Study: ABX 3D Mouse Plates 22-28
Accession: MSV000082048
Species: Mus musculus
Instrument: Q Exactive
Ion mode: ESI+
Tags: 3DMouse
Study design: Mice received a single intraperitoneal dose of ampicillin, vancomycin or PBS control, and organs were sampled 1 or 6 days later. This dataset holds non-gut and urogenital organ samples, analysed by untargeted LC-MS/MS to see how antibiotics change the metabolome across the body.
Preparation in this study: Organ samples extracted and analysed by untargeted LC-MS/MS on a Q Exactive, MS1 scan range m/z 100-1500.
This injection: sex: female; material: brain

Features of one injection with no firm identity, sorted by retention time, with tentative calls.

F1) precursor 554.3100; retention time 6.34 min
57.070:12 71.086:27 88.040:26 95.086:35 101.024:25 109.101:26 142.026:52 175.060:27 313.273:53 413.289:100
Probably PE 20:1;O2, C25H48NO10P, as [M+H]+. (p = 0.81).
Annotated peaks: 413.289 C23H41O6+ (loss of C2H8NO4P) | 313.273 C19H37O3+ | 175.060 C7H11O5+ | 142.026 C2H9NO4P+ | 109.101 C8H13+ | 101.024 C4H5O3+ | 95.086 C7H11+ | 88.040 C3H6NO2+ | 71.086 C5H11+ | 57.070 C4H9+

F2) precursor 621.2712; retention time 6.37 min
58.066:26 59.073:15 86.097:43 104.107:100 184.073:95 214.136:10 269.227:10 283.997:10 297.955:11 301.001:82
Small ions: 104.107 C5H14NO+, 86.097 C5H12N+, 58.066 C3H8N+. Often a marker: 104.107 (choline); isomers are possible.

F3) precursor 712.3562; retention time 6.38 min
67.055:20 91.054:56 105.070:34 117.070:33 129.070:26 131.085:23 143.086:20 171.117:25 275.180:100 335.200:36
Small ions: 171.117 C13H15+, 143.086 C11H11+, 131.085 C10H11+, 129.070 C10H9+, 117.070 C9H9+, 105.070 C8H9+, 91.054 C7H7+, 67.055 C5H7+. Often a marker: 91.054 (benzyl or tropylium); isomers are possible. Formula candidates: C35H54NO14+ (score 0.10, explains 97%).

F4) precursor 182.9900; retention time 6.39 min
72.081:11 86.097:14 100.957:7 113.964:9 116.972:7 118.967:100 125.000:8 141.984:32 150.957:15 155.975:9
Likely inorganic or metal-containing ion. (p = 0.80)

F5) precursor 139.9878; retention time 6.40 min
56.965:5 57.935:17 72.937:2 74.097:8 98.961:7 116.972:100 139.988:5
Likely inorganic or metal-containing ion. A better scan would help confirm this. (p = 0.78)

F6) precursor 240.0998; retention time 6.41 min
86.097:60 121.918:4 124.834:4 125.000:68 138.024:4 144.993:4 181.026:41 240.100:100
Tentatively C[N+](C)(C)CCOP(=O)(O)OCCC=O or a related isomer (C8H19NO5P, [M]+). Likely class: Organic phosphoric acids and derivatives. (p = 0.50).
Annotated peaks: 240.100 precursor | 181.026 C5H10O5P+ (loss of C3H9N) | 125.000 C2H6O4P+ (loss of C6H13NO) | 86.097 C5H12N+ (loss of C3H7O5P)
Candidates, with the chance of each: Glycero-3-phosphocholine, C[N+](C)(C)CCOP(=O)([O-])OCC(O)CO as [M+H-H2O]+, p=30% | C[N+](C)(C)CCOP(=O)(O)OCCC=O as [M]+, p=21% | C[N+](C)(C)CCOP(=O)([O-])OCC1CO1 as [M+H]+, p=6% | 2-oxopropyl 2-(trimethylazaniumyl)ethyl phosphate, CC(=O)COP(=O)([O-])OCC[N+](C)(C)C as [M]+, p=6% | other, p=37%

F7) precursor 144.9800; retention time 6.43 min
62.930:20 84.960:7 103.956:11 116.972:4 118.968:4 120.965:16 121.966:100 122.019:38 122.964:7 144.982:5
Likely inorganic or metal-containing ion. (p = 0.80)

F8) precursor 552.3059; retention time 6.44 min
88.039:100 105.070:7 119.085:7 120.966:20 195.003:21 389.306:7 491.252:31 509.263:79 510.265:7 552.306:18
A weak lead: LPE 22:4, C27H48NO7P, [M+Na]+. (p = 0.55).
Annotated peaks: 552.306 precursor | 509.263 C25H43NaO7P+ (loss of C2H5N) | 491.252 C25H41NaO6P+ (loss of C2H7NO) | 389.306 C25H41O3+ (loss of C2H7NNaO4P) | 195.003 C3H9NaO6P+ | 119.085 C9H11+ | 105.070 C8H9+ | 88.039 C3H6NO2+

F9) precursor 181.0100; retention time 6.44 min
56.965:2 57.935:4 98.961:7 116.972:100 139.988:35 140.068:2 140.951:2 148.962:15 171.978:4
Likely inorganic or metal-containing ion. (p = 0.80)

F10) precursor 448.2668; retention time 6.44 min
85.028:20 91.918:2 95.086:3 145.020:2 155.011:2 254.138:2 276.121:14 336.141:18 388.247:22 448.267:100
Tentative composition C23H39NNaO6+. A better scan would help confirm this. (p = 0.79).
Annotated peaks: 448.267 precursor | 388.247 C21H35NNaO4+ (loss of C2H4O2) | 336.141 C15H23NNaO6+ (loss of C8H16) | 276.121 C13H19NNaO4+ (loss of C10H20O2) | 254.138 C13H20NO4+ (loss of C10H19NaO2) | 95.086 C7H11+ | 85.028 C4H5O2+

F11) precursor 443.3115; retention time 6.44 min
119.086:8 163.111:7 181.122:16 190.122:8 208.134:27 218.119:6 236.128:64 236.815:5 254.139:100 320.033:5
Tentative composition C23H43N2O6+. This ion alone may not settle the call. (p = 0.74).
Annotated peaks: 254.139 C13H20NO4+ (loss of C10H23NO2) | 236.128 C13H18NO3+ | 218.119 C13H16NO2+ | 208.134 C12H18NO2+ | 190.122 C12H16NO+ | 181.122 C11H17O2+ | 163.111 C11H15O+ | 119.086 C9H11+

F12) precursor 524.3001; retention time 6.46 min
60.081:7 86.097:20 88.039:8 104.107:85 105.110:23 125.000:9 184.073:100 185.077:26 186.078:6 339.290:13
Probably LPS 18:1, C24H46NO9P, as [M+H]+. (p = 0.87).
Annotated peaks: 339.290 C21H39O3+ (loss of C3H8NO6P) | 184.073 C5H15NO4P+ | 125.000 C2H6O4P+ | 104.107 C5H14NO+ | 88.039 C3H6NO2+ | 86.097 C5H12N+ | 60.081 C3H10N+

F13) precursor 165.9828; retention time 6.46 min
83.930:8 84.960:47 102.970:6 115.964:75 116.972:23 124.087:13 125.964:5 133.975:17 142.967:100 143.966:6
Likely inorganic or metal-containing ion. (p = 0.80)

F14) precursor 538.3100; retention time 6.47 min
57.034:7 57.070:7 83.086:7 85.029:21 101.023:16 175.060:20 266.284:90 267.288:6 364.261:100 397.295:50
Small ions: 101.023 C4H5O3+, 85.029 C4H5O2+, 83.086 C6H11+, 57.070 C4H9+, 57.034 C3H5O+.

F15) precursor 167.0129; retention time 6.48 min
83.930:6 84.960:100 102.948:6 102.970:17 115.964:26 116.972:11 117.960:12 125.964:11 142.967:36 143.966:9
Likely inorganic or metal-containing ion. (p = 0.80)
